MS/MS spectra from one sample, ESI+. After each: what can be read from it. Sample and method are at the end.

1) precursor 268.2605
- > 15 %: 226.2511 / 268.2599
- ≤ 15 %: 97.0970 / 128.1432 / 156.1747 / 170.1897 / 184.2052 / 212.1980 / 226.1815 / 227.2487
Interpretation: Precursor loses C2H2O to 226.2511. Small ions: 170.1897 C11H24N+. Retention 8.1 min.

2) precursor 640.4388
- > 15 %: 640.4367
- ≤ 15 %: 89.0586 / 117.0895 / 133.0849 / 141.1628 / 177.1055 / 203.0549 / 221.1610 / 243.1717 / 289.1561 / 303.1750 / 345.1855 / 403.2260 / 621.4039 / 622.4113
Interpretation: Small ions: 141.1628 C10H21+, 89.0586 C4H9O2+. Commonly read as 89.0586 (polyethylene glycol unit), though other structures fit. Retention 10.3 min.

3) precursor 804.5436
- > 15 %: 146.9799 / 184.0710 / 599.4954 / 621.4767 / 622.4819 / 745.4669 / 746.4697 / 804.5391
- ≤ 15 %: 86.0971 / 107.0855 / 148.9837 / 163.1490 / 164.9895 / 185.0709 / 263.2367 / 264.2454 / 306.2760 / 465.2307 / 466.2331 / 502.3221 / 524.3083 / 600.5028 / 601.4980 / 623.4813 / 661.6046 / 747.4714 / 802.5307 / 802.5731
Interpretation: Precursor loses C3H9N to 745.4669. Small ions: 86.0971 C5H12N+. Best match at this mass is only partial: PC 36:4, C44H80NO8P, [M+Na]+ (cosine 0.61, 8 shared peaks). Retention 9.4 min.

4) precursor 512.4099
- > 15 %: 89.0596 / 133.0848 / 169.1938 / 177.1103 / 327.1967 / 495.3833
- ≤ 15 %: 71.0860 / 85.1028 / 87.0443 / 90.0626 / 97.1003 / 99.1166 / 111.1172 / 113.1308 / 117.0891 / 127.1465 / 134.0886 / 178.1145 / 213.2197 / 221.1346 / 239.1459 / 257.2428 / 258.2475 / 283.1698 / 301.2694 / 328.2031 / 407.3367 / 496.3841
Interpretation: Tentatively Dodecylheptaglycol, CCCCCCCCCCCCOCCOCCOCCOCCOCCOCCOCCO or a related isomer (C26H54O8, [M+NH4]+). (p = 0.68). Retention 7.9 min.
Ranked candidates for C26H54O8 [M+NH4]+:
- Dodecylheptaglycol, CCCCCCCCCCCCOCCOCCOCCOCCOCCOCCOCCO 0.68
- none of these 0.32
Annotated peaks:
- 213.2197: C14H29O+
- 169.1938: C12H25+
- 133.0848: C6H13O3+
- 97.1003: C7H13+
- 89.0596: C4H9O2+
- 87.0443: C4H7O2+
- 85.1028: C6H13+
- 71.0860: C5H11+

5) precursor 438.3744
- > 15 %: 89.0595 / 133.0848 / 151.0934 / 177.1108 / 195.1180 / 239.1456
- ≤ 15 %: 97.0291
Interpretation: C23H52NO6+; most likely C23H48O6 as [M+NH4]+. No structure assigned. Likely class: Organooxygen compounds. (p = 0.88). Retention 8.0 min.
Ranked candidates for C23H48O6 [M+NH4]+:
- 2-[2-[2-[2-(2-tridecoxyethoxy)ethoxy]ethoxy]ethoxy]ethanol, CCCCCCCCCCCCCOCCOCCOCCOCCOCCO 0.20
- CCCCCCCCCCCC(C)OCCOCCOCCOCCOCCO (in silico) 0.11
- none of these 0.69
Annotated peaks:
- 97.0291: C5H5O2+

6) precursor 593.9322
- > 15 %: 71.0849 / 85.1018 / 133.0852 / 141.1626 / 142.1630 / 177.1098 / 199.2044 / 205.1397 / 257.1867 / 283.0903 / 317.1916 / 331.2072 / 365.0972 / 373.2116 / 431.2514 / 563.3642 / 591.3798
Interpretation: Small ions: 141.1626 C10H21+, 85.1018 C6H13+, 71.0849 C5H11+. Retention 10.5 min.

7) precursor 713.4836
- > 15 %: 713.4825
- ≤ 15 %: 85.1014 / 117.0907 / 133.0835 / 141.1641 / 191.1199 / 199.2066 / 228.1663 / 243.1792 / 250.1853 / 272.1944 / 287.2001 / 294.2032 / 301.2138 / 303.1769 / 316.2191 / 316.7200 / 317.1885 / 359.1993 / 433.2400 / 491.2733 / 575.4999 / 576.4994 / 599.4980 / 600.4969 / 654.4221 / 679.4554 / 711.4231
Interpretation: Small ions: 141.1641 C10H21+, 85.1014 C6H13+. Retention 10.4 min.

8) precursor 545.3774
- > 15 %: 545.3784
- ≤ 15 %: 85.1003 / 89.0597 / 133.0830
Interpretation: Ion formula probably C31H54NaO6+. A better scan would help confirm this. (p = 0.52). Retention 10.4 min.
Annotated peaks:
- 545.3784: C31H54NaO6+ (precursor)
- 85.1003: C6H13+

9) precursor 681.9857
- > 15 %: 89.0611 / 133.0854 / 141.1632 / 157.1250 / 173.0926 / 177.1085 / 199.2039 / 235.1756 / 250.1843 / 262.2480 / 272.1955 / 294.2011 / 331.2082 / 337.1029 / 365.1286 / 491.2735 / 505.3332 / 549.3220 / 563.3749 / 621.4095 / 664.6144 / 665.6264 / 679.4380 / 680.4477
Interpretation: Small ions: 141.1632 C10H21+, 89.0611 C4H9O2+. Commonly read as 89.0611 (polyethylene glycol unit), though other structures fit. Retention 10.2 min.

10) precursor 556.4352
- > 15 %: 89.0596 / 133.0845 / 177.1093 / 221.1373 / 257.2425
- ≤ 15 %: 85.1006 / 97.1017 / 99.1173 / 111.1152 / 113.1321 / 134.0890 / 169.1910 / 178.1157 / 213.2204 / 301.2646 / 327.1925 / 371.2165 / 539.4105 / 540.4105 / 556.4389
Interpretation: Precursor loses NH3 to 539.4105. Small ions: 113.1321 C8H17+, 89.0596 C4H9O2+, 85.1006 C6H13+. Commonly read as 89.0596 (polyethylene glycol unit), though other structures fit. Retention 7.9 min.

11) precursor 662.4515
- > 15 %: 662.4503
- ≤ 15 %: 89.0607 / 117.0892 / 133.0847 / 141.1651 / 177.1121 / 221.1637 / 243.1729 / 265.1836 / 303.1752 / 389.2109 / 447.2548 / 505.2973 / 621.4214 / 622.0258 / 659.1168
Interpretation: Ion formula probably C34H64NO11+. This spectrum alone may not be enough to confirm it. (p = 0.56). Retention 10.2 min.
Annotated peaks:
- 662.4503: C34H64NO11+ (precursor)
- 621.4214: C32H61O11+ (loss of C2H3N)
- 505.2973: C25H45O10+
- 303.1752: C22H23O+
- 243.1729: C17H23O+
- 177.1121: C8H17O4+
- 141.1651: C10H21+
- 133.0847: C6H13O3+
- 89.0607: C4H9O2+

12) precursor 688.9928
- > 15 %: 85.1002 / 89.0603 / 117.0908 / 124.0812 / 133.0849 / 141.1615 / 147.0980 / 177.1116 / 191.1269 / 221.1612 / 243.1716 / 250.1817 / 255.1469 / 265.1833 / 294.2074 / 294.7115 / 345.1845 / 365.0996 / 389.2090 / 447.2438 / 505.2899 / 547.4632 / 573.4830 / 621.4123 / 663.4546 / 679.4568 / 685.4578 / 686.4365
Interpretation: Small ions: 89.0603 C4H9O2+, 85.1002 C6H13+. Commonly read as 89.0603 (polyethylene glycol unit), though other structures fit. Retention 10.4 min.

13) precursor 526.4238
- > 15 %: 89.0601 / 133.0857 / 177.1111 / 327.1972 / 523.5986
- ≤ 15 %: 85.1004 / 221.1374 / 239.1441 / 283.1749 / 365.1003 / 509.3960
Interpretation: Precursor loses NH3 to 509.3960. Small ions: 89.0601 C4H9O2+, 85.1004 C6H13+. Commonly read as 89.0601 (polyethylene glycol unit), though other structures fit. Retention 8.0 min.

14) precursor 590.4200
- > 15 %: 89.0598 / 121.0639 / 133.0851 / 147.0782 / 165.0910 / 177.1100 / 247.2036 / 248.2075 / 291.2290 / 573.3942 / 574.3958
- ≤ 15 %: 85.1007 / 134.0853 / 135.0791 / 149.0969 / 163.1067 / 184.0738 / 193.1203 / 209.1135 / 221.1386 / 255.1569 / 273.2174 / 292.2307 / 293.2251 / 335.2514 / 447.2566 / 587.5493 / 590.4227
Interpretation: Precursor loses NH3 to 573.3942. Small ions: 163.1067 C6H15N2O3+, 89.0598 C4H9O2+, 85.1007 C6H13+. Commonly read as 89.0598 (polyethylene glycol unit), though other structures fit. Retention 7.7 min.

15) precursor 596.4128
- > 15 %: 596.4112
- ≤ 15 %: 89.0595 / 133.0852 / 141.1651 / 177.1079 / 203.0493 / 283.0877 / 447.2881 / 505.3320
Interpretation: Small ions: 141.1651 C10H21+, 89.0595 C4H9O2+. Commonly read as 89.0595 (polyethylene glycol unit), though other structures fit. Retention 10.4 min.

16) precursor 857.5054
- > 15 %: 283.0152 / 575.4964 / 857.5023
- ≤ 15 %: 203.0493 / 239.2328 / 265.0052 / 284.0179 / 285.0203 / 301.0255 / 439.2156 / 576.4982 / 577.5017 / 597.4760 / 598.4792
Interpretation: Ion formula probably C50H75NaO8P+. This ion alone may not settle the call. (p = 0.52). Retention 9.9 min.

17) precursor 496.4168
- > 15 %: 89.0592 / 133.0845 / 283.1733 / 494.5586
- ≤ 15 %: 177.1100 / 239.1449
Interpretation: Ion formula probably C26H58NO7+. A better scan would help confirm this. Retention 8.5 min.

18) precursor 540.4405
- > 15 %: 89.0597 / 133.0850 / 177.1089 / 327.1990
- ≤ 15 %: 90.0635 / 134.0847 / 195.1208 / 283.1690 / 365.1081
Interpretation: Tentatively CCCCCCCCCCCCCCOCCOCCOCCOCCOCCOCCOCCO or a related isomer (C28H58O8, [M+NH4]+). Likely class: Organooxygen compounds. (p = 0.59). Retention 8.5 min.
Ranked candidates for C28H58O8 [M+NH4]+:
- CCCCCCCCCCCCCCOCCOCCOCCOCCOCCOCCOCCO 0.59
- none of these 0.41
Annotated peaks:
- 327.1990: C14H31O8+

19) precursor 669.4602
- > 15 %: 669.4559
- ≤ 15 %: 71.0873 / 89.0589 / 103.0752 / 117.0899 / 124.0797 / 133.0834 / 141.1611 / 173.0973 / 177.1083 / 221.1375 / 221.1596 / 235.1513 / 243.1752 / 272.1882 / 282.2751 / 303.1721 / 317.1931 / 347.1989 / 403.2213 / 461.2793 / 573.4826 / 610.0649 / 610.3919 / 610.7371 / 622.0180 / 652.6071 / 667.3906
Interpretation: Precursor loses C3H9N to 610.3919. Small ions: 89.0589 C4H9O2+. Commonly read as 89.0589 (polyethylene glycol unit), though other structures fit. Retention 10.5 min.

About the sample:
Source given for the study: food metagenome
MS platform: maXis
Study design: A test dataset of diverse food samples (plant, meat, dairy, fish, processed foods) analysed by untargeted LC-MS/MS for a food ontology and metabolomics workshop. Each run is a different food item; no experimental intervention is designed.
Preparation in this study: C18 reversed-phase UHPLC on a Bruker maXis Impact, positive polarity LC-MS/MS.
Run details: method: maXis Impact C18 RP-UHPLC positive mode; material: home made stuffed peppers (cumin, salt, pepper, creamcheese, chedar cheese, mozerella cheese, bacon, jalipino peppers); setting: food
Dataset: GFOP CMI workshop test data
Keywords: CMI workshop
